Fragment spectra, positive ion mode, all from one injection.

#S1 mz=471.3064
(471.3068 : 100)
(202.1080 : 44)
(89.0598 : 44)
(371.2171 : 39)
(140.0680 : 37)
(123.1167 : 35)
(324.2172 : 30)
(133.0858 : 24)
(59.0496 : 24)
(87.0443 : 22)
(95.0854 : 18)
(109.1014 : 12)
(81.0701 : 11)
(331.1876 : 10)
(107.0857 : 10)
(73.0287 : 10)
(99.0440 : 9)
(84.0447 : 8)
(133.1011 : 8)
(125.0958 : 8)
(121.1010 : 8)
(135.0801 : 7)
Best ion formula, uncertain: C24H43N2O7+. Elutes at 181 s.
Peaks: 471.3068: precursor; 371.2171: C18H31N2O6+; 331.1876: C15H27N2O6+; 324.2172: C18H30NO4+; 202.1080: C9H16NO4+; 135.0801: C9H11O+; 133.1011: C10H13+; 125.0958: C8H13O+; 123.1167: C9H15+; 121.1010: C9H13+; 109.1014: C8H13+; 107.0857: C8H11+; 99.0440: C5H7O2+; 95.0854: C7H11+; 87.0443: C4H7O2+; 84.0447: C4H6NO+; 81.0701: C6H9+; 73.0287: C3H5O2+; 59.0496: C3H7O+

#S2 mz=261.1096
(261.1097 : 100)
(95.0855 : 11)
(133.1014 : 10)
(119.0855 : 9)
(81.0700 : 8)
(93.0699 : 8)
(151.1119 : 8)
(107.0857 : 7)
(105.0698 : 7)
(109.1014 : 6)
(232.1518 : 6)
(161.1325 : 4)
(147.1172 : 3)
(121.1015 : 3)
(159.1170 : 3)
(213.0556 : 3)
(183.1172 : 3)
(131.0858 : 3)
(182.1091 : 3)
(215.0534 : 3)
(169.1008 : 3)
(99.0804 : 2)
Best ion formula, uncertain: C13H18NaO4+. Elutes at 183 s.
Peaks: 261.1097: precursor; 169.1008: C13H13+ loss of H5NaO4; 159.1170: C12H15+; 151.1119: C10H15O+; 147.1172: C11H15+; 133.1014: C10H13+; 131.0858: C10H11+; 121.1015: C9H13+; 119.0855: C9H11+; 109.1014: C8H13+; 107.0857: C8H11+; 105.0698: C8H9+; 99.0804: C6H11O+; 95.0855: C7H11+; 93.0699: C7H9+; 81.0700: C6H9+

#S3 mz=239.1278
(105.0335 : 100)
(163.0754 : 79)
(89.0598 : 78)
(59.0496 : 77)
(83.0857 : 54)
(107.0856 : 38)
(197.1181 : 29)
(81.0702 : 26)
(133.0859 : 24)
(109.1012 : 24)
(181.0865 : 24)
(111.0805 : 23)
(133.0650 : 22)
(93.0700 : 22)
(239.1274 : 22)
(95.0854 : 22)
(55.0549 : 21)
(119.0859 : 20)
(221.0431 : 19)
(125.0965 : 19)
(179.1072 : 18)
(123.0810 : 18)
Ion C13H19O4+, likely [M+H]+ of C13H18O4; structure open. Elutes at 183 s.
Peaks: 239.1274: precursor; 197.1181: C11H17O3+ loss of C2H2O; 181.0865: C10H13O3+ loss of C3H6O; 179.1072: C11H15O2+ loss of C2H4O2; 163.0754: C10H11O2+ loss of C3H8O2; 133.0859: C6H13O3+; 133.0650: C9H9O+; 125.0965: C8H13O+; 123.0810: C8H11O+; 119.0859: C9H11+; 111.0805: C7H11O+; 109.1012: C8H13+; 107.0856: C8H11+; 105.0335: C7H5O+; 95.0854: C7H11+; 93.0700: C7H9+; 89.0598: C4H9O2+; 83.0857: C6H11+; 81.0702: C6H9+; 59.0496: C3H7O+; 55.0549: C4H7+

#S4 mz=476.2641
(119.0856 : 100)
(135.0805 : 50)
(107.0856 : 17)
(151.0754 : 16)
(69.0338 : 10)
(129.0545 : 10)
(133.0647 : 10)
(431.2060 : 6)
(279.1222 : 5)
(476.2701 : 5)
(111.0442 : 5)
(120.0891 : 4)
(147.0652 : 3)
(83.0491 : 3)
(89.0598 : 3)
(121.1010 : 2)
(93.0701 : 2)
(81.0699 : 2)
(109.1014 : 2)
Best ion formula, uncertain: C26H38NO7+. Elutes at 184 s.
Peaks: 476.2701: precursor; 431.2060: C24H31O7+ loss of C2H7N; 279.1222: C15H19O5+; 151.0754: C9H11O2+; 135.0805: C9H11O+; 133.0647: C9H9O+; 129.0545: C6H9O3+; 119.0856: C9H11+; 111.0442: C6H7O2+; 107.0856: C8H11+; 69.0338: C4H5O+

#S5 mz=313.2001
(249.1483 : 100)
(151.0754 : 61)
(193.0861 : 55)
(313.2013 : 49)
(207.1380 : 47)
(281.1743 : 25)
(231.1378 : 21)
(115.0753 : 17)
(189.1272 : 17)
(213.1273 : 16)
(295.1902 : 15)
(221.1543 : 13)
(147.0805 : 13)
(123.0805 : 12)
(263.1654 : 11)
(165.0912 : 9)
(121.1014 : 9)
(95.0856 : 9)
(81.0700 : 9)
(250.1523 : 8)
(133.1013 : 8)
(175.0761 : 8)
Ion C17H29O5+, likely [M+H]+ of C17H28O5; structure open. Elutes at 185 s.
Ranked candidates for C17H28O5 [M+H]+: 0.11 Arteether, CCOC1OC2OC3(C)CCC4C(C)CCC(C1C)C24OO3; 0.10 methyl 9-(2-methoxy-3,4-dimethyl-5-oxofuran-2-yl)nonanoate, COC(=O)CCCCCCCCC1(OC)OC(=O)C(C)=C1C; 0.79 not listed
Peaks: 313.2013: precursor; 295.1902: C17H27O4+ loss of H2O; 281.1743: C16H25O4+ loss of CH4O; 263.1654: C16H23O3+ loss of CH6O2; 249.1483: C15H21O3+ loss of C2H8O2; 231.1378: C15H19O2+ loss of C2H10O3; 221.1543: C14H21O2+ loss of C3H8O3; 213.1273: C15H17O+; 207.1380: C13H19O2+; 165.0912: C10H13O2+; 151.0754: C9H11O2+; 147.0805: C10H11O+; 133.1013: C10H13+; 123.0805: C8H11O+; 121.1014: C9H13+; 115.0753: C6H11O2+; 95.0856: C7H11+; 81.0700: C6H9+

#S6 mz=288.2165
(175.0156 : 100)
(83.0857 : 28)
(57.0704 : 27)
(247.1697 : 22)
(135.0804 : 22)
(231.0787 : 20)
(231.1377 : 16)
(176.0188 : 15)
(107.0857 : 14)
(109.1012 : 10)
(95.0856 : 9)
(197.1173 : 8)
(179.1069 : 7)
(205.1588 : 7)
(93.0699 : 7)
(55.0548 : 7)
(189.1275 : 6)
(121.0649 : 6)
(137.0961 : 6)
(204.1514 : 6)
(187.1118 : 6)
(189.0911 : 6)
Best ion formula, uncertain: C15H30NO4+. This scan alone may not settle the call. Some main peaks are unassigned, so the spectrum may be mixed. Elutes at 186 s.

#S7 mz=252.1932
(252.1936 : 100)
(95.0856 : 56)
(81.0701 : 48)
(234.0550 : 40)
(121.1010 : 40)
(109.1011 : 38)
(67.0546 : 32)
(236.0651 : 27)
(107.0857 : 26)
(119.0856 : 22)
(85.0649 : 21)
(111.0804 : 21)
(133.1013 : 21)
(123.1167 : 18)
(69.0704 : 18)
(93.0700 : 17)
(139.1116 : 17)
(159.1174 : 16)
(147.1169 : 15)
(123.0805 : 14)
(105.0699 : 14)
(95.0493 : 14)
Ion C13H27NNaO2+, likely [M+Na]+ of C13H27NO2; structure open. Class: Fatty Acyls. Another ion of the same compound would help confirm this. Elutes at 187 s.
Peaks: 252.1936: precursor; 147.1169: C11H15+; 139.1116: C9H15O+; 133.1013: C10H13+; 123.1167: C9H15+; 123.0805: C8H11O+; 121.1010: C9H13+; 119.0856: C9H11+; 111.0804: C7H11O+; 109.1011: C8H13+; 107.0857: C8H11+; 105.0699: C8H9+; 95.0856: C7H11+; 95.0493: C6H7O+; 93.0700: C7H9+; 85.0649: C5H9O+; 81.0701: C6H9+; 69.0704: C5H9+; 67.0546: C5H7+

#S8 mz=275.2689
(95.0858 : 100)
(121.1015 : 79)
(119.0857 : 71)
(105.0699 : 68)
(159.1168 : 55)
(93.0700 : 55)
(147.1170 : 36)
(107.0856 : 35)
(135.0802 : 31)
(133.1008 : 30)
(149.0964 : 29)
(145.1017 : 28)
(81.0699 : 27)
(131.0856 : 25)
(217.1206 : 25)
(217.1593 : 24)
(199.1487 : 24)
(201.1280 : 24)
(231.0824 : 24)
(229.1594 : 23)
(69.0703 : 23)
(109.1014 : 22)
Best ion formula, uncertain: C15H35N2O2+. Another ion of the same compound would help confirm this. Elutes at 187 s.
Peaks: 147.1170: C11H15+; 133.1008: C10H13+; 121.1015: C9H13+; 119.0857: C9H11+; 109.1014: C8H13+; 107.0856: C8H11+; 105.0699: C8H9+; 95.0858: C7H11+; 93.0700: C7H9+; 81.0699: C6H9+; 69.0703: C5H9+

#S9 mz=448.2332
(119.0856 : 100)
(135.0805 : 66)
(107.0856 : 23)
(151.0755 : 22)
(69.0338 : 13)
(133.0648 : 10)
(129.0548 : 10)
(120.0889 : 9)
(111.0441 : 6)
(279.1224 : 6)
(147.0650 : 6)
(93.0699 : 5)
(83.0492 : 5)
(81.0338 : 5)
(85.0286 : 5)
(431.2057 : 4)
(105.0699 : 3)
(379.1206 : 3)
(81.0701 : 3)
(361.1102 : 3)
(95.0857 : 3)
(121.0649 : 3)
Ion C24H34NO7+, likely [M+NH4]+ of C24H30O7; structure open. Elutes at 187 s.
Peaks: 279.1224: C15H19O5+; 151.0755: C9H11O2+; 147.0650: C6H11O4+; 135.0805: C9H11O+; 133.0648: C9H9O+; 129.0548: C6H9O3+; 119.0856: C9H11+; 111.0441: C6H7O2+; 107.0856: C8H11+; 93.0699: C7H9+; 85.0286: C4H5O2+; 83.0492: C5H7O+; 81.0338: C5H5O+; 69.0338: C4H5O+

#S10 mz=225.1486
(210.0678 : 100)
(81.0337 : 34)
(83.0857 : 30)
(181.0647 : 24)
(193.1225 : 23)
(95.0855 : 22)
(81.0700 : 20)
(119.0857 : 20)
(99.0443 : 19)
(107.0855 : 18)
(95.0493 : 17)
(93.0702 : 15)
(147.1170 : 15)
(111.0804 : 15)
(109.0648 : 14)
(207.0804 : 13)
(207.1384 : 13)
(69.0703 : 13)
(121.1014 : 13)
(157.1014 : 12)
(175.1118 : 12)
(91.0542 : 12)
Ion C13H21O3+, likely [M+H]+ of C13H20O3; structure open. Class: Fatty Acyls. Elutes at 190 s.
Ranked candidates for C13H20O3 [M+H]+: 0.08 methyl 8-(furan-2-yl)octanoate, COC(=O)CCCCCCCc1ccco1; 0.92 not listed
Peaks: 207.1384: C13H19O2+ loss of H2O; 193.1225: C12H17O2+ loss of CH4O; 175.1118: C12H15O+ loss of CH6O2; 157.1014: C12H13+ loss of CH8O3; 147.1170: C11H15+ loss of C2H6O3; 121.1014: C9H13+; 119.0857: C9H11+; 111.0804: C7H11O+; 109.0648: C7H9O+; 107.0855: C8H11+; 99.0443: C5H7O2+; 95.0855: C7H11+; 95.0493: C6H7O+; 93.0702: C7H9+; 91.0542: C7H7+; 83.0857: C6H11+; 81.0700: C6H9+; 81.0337: C5H5O+; 69.0703: C5H9+

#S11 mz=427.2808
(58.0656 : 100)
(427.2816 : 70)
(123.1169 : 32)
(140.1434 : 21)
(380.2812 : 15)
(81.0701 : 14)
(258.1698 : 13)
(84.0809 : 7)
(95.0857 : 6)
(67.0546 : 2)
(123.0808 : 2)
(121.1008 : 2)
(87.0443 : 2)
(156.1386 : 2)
Ion C22H39N2O6+, likely [M+H]+ of C22H38N2O6; structure open. Elutes at 190 s.
Peaks: 427.2816: precursor; 258.1698: C13H24NO4+; 140.1434: C9H18N+; 123.1169: C9H15+; 95.0857: C7H11+; 84.0809: C5H10N+; 81.0701: C6H9+; 58.0656: C3H8N+

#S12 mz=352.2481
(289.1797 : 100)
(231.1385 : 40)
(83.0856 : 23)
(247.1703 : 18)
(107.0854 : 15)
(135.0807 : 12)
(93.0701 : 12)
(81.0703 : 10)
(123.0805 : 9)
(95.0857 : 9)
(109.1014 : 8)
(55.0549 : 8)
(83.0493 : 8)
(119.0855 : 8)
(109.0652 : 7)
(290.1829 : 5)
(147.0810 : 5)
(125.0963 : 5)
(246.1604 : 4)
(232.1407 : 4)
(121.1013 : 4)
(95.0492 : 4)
Best ion formula, uncertain: C20H34NO4+. Elutes at 191 s.
Peaks: 289.1797: C18H25O3+ loss of C2H9NO; 247.1703: C16H23O2+; 147.0810: C10H11O+; 135.0807: C9H11O+; 125.0963: C8H13O+; 123.0805: C8H11O+; 121.1013: C9H13+; 119.0855: C9H11+; 109.1014: C8H13+; 109.0652: C7H9O+; 107.0854: C8H11+; 95.0857: C7H11+; 93.0701: C7H9+; 83.0856: C6H11+; 83.0493: C5H7O+; 81.0703: C6H9+; 55.0549: C4H7+

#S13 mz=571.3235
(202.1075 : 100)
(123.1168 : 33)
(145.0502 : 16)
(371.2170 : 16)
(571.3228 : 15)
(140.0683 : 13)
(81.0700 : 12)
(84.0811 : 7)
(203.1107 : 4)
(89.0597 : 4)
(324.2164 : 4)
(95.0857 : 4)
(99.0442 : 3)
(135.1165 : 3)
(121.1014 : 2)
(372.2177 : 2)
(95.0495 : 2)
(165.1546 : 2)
Fragments with one fitting formula: 123.1168 C9H15+, 84.0811 C5H10N+, 81.0700 C6H9+. Elutes at 192 s.

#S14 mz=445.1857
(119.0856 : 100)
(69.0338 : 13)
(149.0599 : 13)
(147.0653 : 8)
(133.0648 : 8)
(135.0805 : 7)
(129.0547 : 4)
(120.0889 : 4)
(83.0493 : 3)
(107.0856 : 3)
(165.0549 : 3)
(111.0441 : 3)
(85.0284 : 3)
Ion C24H29O8+, likely [M+H]+ of C24H28O8; structure open. Elutes at 193 s.
Peaks: 149.0599: C9H9O2+; 147.0653: C6H11O4+; 135.0805: C9H11O+; 133.0648: C9H9O+; 129.0547: C6H9O3+; 119.0856: C9H11+; 69.0338: C4H5O+

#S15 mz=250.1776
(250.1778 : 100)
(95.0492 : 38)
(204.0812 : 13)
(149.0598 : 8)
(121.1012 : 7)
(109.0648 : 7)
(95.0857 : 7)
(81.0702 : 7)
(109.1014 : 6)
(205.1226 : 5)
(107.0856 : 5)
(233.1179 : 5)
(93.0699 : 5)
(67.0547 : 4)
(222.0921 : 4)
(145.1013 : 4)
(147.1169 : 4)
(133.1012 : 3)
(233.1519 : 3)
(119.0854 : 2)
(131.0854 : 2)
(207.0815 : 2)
[M+Na]+ of C13H25NO2; a weak lead is 13-aminotridec-8-enoic acid, NCCCCC=CCCCCCCC(=O)O or something close to it. Class: Fatty Acyls. Another ion of the same compound would help confirm this. Elutes at 194 s.
Peaks: 250.1778: precursor; 233.1519: C13H22NaO2+ loss of NH3; 147.1169: C11H15+; 145.1013: C11H13+; 133.1012: C10H13+; 131.0854: C10H11+; 121.1012: C9H13+; 119.0854: C9H11+; 109.1014: C8H13+; 109.0648: C7H9O+; 107.0856: C8H11+; 95.0857: C7H11+; 95.0492: C6H7O+; 93.0699: C7H9+; 81.0702: C6H9+; 67.0547: C5H7+

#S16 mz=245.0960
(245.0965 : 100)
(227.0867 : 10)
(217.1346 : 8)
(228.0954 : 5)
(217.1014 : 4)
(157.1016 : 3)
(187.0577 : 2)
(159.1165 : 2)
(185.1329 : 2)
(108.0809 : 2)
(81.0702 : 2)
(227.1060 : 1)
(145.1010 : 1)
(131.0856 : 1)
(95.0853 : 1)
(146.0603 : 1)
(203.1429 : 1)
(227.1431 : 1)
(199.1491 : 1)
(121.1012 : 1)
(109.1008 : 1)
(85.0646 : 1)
Ion C18H13O+, likely [M+H]+ of C18H12O; structure open. Elutes at 196 s.

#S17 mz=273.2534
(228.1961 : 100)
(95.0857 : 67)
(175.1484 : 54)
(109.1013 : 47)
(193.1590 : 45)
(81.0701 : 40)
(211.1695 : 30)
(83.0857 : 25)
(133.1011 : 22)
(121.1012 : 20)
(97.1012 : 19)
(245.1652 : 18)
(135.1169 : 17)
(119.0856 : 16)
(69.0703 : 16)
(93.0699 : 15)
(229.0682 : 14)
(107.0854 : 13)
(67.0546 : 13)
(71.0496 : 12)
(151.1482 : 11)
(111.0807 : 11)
Best ion formula, uncertain: C15H33N2O2+. This spectrum alone may not be enough to confirm it. Elutes at 196 s.
Peaks: 228.1961: C13H26NO2+ loss of C2H7N; 135.1169: C10H15+; 133.1011: C10H13+; 121.1012: C9H13+; 119.0856: C9H11+; 111.0807: C7H11O+; 109.1013: C8H13+; 107.0854: C8H11+; 97.1012: C7H13+; 95.0857: C7H11+; 93.0699: C7H9+; 83.0857: C6H11+; 81.0701: C6H9+; 71.0496: C4H7O+; 69.0703: C5H9+; 67.0546: C5H7+

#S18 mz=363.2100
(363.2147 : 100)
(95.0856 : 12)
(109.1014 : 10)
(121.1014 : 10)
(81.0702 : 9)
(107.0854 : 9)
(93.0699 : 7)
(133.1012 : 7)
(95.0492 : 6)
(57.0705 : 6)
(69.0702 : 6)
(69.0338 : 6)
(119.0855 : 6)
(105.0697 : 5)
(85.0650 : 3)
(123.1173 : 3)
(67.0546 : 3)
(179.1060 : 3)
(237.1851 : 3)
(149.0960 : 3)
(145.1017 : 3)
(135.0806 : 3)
Fragments with one fitting formula: 145.1017 C11H13+, 135.0806 C9H11O+, 133.1012 C10H13+, 123.1173 C9H15+, 121.1014 C9H13+, 119.0855 C9H11+, 109.1014 C8H13+, 107.0854 C8H11+, 105.0697 C8H9+, 95.0856 C7H11+, 95.0492 C6H7O+, 93.0699 C7H9+, 85.0650 C5H9O+, 81.0702 C6H9+, 69.0702 C5H9+, 69.0338 C4H5O+, 67.0546 C5H7+, 57.0705 C4H9+. Elutes at 197 s.

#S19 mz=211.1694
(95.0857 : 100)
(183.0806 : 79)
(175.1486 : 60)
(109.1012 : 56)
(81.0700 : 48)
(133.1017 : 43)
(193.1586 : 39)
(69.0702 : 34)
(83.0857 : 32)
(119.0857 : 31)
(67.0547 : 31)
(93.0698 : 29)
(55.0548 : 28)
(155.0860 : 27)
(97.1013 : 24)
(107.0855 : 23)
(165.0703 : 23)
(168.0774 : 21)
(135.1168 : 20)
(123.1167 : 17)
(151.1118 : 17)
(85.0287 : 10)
Likely the lipid FA 13:1;O (C13H24O3, [M+H-H2O]+). Elutes at 201 s.
Peaks: 193.1586: C13H21O+ loss of H2O; 175.1486: C13H19+ loss of 2 H2O; 151.1118: C10H15O+ loss of C3H8O; 135.1168: C10H15+ loss of C3H8O2; 133.1017: C10H13+ loss of C3H10O2; 123.1167: C9H15+ loss of C4H8O2; 109.1012: C8H13+; 107.0855: C8H11+; 97.1013: C7H13+; 95.0857: C7H11+; 93.0698: C7H9+; 85.0287: C4H5O2+; 83.0857: C6H11+; 81.0700: C6H9+; 69.0702: C5H9+; 67.0547: C5H7+; 55.0548: C4H7+

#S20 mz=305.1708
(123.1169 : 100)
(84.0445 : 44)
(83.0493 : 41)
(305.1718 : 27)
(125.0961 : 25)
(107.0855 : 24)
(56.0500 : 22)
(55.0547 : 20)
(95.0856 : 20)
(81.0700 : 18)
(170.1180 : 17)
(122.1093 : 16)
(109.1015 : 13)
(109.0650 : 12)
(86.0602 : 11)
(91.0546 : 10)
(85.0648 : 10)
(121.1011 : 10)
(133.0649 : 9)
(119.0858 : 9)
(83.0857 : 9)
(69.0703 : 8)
Best ion formula, uncertain: C16H26NaO4+. This scan alone may not settle the call. Elutes at 201 s.
Peaks: 305.1718: precursor; 133.0649: C9H9O+; 125.0961: C8H13O+; 123.1169: C9H15+; 121.1011: C9H13+; 119.0858: C9H11+; 109.1015: C8H13+; 109.0650: C7H9O+; 107.0855: C8H11+; 95.0856: C7H11+; 91.0546: C7H7+; 85.0648: C5H9O+; 83.0857: C6H11+; 83.0493: C5H7O+; 81.0700: C6H9+; 69.0703: C5H9+; 55.0547: C4H7+

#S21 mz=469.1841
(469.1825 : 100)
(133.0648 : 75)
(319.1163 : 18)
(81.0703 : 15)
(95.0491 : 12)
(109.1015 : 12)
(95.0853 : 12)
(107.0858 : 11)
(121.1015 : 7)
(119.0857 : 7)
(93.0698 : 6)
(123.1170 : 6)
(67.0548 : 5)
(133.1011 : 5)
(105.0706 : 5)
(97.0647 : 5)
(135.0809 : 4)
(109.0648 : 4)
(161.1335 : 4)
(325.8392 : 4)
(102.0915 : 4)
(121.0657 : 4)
Best ion formula, uncertain: C24H30NaO8+. This scan alone may not settle the call. Elutes at 201 s.
Peaks: 469.1825: precursor; 319.1163: C15H20NaO6+; 161.1335: C12H17+; 135.0809: C9H11O+; 133.1011: C10H13+; 133.0648: C9H9O+; 123.1170: C9H15+; 121.1015: C9H13+; 121.0657: C8H9O+; 119.0857: C9H11+; 109.1015: C8H13+; 109.0648: C7H9O+; 107.0858: C8H11+; 105.0706: C8H9+; 97.0647: C6H9O+; 95.0853: C7H11+; 95.0491: C6H7O+; 93.0698: C7H9+; 81.0703: C6H9+; 67.0548: C5H7+

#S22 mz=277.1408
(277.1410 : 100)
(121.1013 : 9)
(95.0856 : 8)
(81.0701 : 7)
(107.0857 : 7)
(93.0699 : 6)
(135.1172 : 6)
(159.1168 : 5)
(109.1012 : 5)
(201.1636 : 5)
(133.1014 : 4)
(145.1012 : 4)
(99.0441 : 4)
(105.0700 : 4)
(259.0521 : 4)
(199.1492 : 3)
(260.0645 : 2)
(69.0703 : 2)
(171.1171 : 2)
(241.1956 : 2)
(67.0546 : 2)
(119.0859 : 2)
Best ion formula, uncertain: C14H22NaO4+. Elutes at 202 s.
Peaks: 277.1410: precursor; 171.1171: C13H15+; 159.1168: C12H15+; 145.1012: C11H13+; 135.1172: C10H15+; 133.1014: C10H13+; 121.1013: C9H13+; 119.0859: C9H11+; 109.1012: C8H13+; 107.0857: C8H11+; 105.0700: C8H9+; 99.0441: C5H7O2+; 95.0856: C7H11+; 93.0699: C7H9+; 81.0701: C6H9+; 69.0703: C5H9+; 67.0546: C5H7+

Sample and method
Source given for the study: environmental samples
Mass spectrometer: Q Exactive
Preparation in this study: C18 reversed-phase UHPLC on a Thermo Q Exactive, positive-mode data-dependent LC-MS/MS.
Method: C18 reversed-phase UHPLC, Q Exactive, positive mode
Project: EMP 500 Metabolomics
Accession: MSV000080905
